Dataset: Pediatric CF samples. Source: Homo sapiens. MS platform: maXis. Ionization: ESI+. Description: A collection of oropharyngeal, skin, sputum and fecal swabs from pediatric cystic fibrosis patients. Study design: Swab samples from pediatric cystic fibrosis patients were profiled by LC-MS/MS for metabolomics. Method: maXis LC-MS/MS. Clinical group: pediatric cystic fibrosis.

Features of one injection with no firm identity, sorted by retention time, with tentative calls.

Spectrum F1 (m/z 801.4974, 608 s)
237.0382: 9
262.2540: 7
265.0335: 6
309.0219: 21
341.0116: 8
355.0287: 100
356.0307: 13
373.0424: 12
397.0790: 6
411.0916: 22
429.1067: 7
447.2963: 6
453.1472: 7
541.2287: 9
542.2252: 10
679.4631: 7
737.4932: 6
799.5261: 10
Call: Ion formula probably C42H73O14+. This scan alone may not settle the call.
Annotated peaks: 679.4631 C35H67O12+ | 447.2963 C23H43O8+ | 411.0916 C18H19O11+ | 355.0287 C14H11O11+ | 341.0116 C13H9O11+ | 309.0219 C13H9O9+ | 265.0335 C12H9O7+ | 237.0382 C11H9O6+

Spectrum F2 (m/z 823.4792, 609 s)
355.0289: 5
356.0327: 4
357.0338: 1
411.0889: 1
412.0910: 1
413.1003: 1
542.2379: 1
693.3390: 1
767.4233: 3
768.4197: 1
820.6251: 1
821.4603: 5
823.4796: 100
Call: Ion formula probably C42H72NaO14+. This scan alone may not settle the call.

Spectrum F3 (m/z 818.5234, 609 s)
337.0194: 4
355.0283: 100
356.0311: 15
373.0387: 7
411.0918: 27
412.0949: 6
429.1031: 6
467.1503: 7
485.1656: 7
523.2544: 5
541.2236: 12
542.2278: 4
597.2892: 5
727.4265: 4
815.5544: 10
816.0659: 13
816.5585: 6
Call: Ion formula probably C42H76NO14+. Another ion of the same compound would help confirm this.
Annotated peaks: 429.1031 C18H21O12+ | 411.0918 C18H19O11+ | 373.0387 C14H13O12+ | 355.0283 C14H11O11+ | 337.0194 C14H9O10+

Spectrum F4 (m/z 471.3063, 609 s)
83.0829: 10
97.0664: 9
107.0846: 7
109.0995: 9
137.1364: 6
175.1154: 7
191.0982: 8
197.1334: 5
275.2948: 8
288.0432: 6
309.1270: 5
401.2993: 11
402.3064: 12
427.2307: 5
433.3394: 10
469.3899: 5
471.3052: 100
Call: Ion formula probably C27H44NaO5+. Another ion of the same compound would help confirm this.

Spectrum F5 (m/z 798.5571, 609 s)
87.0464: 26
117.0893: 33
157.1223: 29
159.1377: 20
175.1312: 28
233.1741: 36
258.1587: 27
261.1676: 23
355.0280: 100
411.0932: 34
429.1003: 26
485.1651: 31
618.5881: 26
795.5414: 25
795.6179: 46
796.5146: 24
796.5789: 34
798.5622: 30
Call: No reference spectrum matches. Formula: undetermined. By mass alone: 159.1377 C9H19O2+, 157.1223 C9H17O2+.

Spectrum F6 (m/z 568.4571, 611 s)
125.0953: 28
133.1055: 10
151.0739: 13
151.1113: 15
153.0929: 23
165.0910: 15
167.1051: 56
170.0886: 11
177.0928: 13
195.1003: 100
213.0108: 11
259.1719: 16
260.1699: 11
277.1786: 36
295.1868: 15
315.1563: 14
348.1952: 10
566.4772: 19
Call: Ion formula probably C33H62NO6+. This scan alone may not settle the call.

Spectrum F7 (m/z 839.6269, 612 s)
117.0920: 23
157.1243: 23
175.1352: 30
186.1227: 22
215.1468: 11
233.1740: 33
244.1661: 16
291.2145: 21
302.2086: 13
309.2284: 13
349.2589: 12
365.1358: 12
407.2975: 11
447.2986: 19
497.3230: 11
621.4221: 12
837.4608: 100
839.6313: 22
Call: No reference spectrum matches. Formula: undetermined.

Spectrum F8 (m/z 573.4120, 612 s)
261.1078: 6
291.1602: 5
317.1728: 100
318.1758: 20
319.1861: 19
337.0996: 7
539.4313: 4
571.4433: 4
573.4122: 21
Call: Likely formula C33H58O6 ([M+Na]+, ion C33H58NaO6+).
Annotated peaks: 573.4122 precursor | 319.1861 C17H28NaO4+ | 317.1728 C17H26NaO4+ | 261.1078 C13H18NaO4+

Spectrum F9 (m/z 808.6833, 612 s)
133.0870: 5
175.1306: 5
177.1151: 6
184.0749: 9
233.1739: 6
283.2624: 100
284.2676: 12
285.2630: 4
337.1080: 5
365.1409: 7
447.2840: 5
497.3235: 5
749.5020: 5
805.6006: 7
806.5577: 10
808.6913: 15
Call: [M+NH4]+ of C45H90O10; a weak lead is CCCCCCCCCCCCCCCC(=O)OCCOCCOCCOCCOCCOCCOCCOCCOCCCCCCCCCCCCC or something close to it. This scan alone may not settle the call.
Annotated peaks: 808.6913 precursor | 283.2624 C18H35O2+ | 233.1739 C12H25O4+ | 184.0749 C12H10NO+
Candidates for C45H90O10 [M+NH4]+, with the chance of each: CCCCCCCCCCCCCCCC(=O)OCCOCCOCCOCCOCCOCCOCCOCCOCCCCCCCCCCCCC, p=70% | none of these, p=30%

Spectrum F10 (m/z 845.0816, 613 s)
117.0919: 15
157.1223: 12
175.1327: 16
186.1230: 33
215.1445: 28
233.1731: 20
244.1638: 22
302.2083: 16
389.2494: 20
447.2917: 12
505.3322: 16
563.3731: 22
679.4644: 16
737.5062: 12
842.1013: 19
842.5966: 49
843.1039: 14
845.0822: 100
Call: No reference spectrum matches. Formula: undetermined. By mass alone: 157.1223 C9H17O2+.

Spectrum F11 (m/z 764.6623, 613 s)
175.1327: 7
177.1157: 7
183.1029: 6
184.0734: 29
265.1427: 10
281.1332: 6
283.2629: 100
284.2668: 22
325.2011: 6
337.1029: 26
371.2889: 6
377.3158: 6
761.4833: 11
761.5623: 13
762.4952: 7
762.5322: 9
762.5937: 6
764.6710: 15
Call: Ion formula probably C43H90NO9+. This scan alone may not settle the call.
Annotated peaks: 325.2011 C18H29O5+ | 283.2629 C18H35O2+ | 265.1427 C15H21O4+ | 184.0734 C9H12O4+• | 175.1327 C9H19O3+
Candidates for C43H86O9 [M+NH4]+, with the chance of each: CCCCCCCCCCCCCCCC(=O)OCCOCCOCCOCCOCCOCCOCCOCCCCCCCCCCCCC, p=34% | none of these, p=66%

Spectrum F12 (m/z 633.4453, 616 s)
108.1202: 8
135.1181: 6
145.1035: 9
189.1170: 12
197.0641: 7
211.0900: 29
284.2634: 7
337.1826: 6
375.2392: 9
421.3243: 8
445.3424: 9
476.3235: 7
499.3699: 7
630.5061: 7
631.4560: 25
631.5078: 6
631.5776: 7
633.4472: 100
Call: Ion formula probably C39H62NaO5+. Another ion of the same compound would help confirm this.

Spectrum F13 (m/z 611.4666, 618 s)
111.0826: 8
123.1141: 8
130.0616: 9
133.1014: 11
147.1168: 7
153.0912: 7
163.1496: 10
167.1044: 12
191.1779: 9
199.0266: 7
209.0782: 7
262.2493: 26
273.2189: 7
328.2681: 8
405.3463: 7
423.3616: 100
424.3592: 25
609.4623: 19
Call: Ion formula probably C39H63O5+. This scan alone may not settle the call.
Annotated peaks: 423.3616 C30H47O+ | 191.1779 C14H23+ | 153.0912 C9H13O2+ | 147.1168 C11H15+ | 133.1014 C10H13+

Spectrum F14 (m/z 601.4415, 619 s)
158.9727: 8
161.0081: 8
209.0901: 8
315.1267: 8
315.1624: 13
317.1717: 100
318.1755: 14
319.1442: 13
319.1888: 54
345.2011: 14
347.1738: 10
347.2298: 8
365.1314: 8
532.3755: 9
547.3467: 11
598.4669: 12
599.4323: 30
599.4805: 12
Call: Ion formula probably C37H61O6+. This scan alone may not settle the call.

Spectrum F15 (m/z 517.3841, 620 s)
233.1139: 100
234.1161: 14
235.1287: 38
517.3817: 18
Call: Ion formula probably C30H54NaO5+. Another ion of the same compound would help confirm this.
Annotated peaks: 517.3817 precursor | 235.1287 C12H20NaO3+ | 233.1139 C12H18NaO3+

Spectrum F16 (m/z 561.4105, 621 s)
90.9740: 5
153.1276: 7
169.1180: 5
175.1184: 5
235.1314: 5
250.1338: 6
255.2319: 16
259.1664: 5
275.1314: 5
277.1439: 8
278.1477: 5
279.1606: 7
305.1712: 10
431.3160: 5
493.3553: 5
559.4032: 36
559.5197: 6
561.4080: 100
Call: Ion formula probably C32H58NaO6+. This scan alone may not settle the call.

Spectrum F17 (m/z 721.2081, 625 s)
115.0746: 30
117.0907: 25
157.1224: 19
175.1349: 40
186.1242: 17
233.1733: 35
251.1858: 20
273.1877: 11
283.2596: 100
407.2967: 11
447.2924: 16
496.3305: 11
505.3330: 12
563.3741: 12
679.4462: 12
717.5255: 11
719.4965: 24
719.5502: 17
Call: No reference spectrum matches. Formula: undetermined. By mass alone: 157.1224 C9H17O2+, 117.0907 C6H13O2+.

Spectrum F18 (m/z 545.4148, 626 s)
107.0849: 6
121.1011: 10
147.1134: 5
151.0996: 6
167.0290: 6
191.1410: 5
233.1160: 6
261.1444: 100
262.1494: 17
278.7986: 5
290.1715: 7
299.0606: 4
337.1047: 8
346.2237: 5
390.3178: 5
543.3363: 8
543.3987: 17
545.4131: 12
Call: Likely formula C32H58O5 ([M+Na]+, ion C32H58NaO5+).
Annotated peaks: 545.4131 precursor | 261.1444 C14H22NaO3+ | 233.1160 C14H17O3+ | 191.1410 C11H20NaO+ | 121.1011 C9H13+ | 107.0849 C8H11+
Candidates for C32H58O5 [M+Na]+, with the chance of each: CCCCCCCCCCCCCCCCCC(=O)OC1CCC(C)C23OC(C)C(CC(O)C12C)C3O (in silico), p=4% | CCCCCCCCCCCCCCCCCC(=O)OC1CCC(O)C2CC(=O)OC(C)CCCCC12 (in silico), p=3% | CCCCCCCCCCCCCCCCCOC1OC2OC3(C)CCC4C(C)CCC(C1C)C24OO3 (in silico), p=3% | none of these, p=90%

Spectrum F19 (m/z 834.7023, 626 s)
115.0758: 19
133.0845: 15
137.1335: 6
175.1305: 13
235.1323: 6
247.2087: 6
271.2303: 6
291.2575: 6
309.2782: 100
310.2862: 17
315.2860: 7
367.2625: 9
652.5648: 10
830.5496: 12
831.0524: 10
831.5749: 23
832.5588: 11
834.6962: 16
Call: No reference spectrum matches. Formula: undetermined. By mass alone: 115.0758 C6H11O2+.

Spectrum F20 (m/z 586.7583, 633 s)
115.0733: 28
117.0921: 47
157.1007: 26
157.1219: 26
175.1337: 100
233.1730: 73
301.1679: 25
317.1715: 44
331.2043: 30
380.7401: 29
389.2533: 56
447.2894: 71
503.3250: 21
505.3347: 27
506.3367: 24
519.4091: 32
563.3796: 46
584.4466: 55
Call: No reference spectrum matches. Formula: undetermined. By mass alone: 157.1219 C9H17O2+, 157.1007 C12H13+.

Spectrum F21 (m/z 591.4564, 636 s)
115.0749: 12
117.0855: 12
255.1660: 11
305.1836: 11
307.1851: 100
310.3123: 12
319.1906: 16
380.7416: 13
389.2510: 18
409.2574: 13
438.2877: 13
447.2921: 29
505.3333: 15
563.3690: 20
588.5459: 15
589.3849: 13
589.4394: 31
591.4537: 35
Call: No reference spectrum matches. Tentative formulas, best first: C31H63N2O8+, score 0.10.

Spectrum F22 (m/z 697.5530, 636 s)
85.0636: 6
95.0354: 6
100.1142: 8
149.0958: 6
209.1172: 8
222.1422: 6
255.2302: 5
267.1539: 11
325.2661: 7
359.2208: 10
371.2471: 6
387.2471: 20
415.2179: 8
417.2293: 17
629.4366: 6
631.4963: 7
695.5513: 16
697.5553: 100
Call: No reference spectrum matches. Formula: undetermined. By mass alone: 149.0958 C10H13O+.

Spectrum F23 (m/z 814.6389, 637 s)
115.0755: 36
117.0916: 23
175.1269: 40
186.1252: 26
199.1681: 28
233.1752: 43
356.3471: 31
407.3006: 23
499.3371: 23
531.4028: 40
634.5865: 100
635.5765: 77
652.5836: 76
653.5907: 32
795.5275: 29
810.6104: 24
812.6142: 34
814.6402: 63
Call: Likely the lipid HexCer 40:2;O4 (C46H87NO10, [M+H]+). This scan alone may not settle the call.
Annotated peaks: 814.6402 precursor | 652.5836 C40H78NO5+ | 635.5765 C44H75O2+ | 407.3006 C21H43O7+ | 233.1752 C12H25O4+ | 199.1681 C12H23O2+ | 117.0916 C6H13O2+ | 115.0755 C6H11O2+

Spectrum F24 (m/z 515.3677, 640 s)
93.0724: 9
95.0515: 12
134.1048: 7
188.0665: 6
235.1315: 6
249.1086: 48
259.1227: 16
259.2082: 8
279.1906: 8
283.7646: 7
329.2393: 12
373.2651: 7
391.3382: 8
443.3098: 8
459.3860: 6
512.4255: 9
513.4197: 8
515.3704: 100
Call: Ion formula probably C30H52NaO5+. This scan alone may not settle the call.

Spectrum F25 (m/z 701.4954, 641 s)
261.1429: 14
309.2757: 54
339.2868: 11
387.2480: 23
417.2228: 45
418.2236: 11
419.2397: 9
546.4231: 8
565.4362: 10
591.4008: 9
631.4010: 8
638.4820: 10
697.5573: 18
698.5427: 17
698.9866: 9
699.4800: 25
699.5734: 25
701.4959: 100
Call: Ion formula probably C42H69O8+. This scan alone may not settle the call. Much of the strong signal is not assigned to this ion.
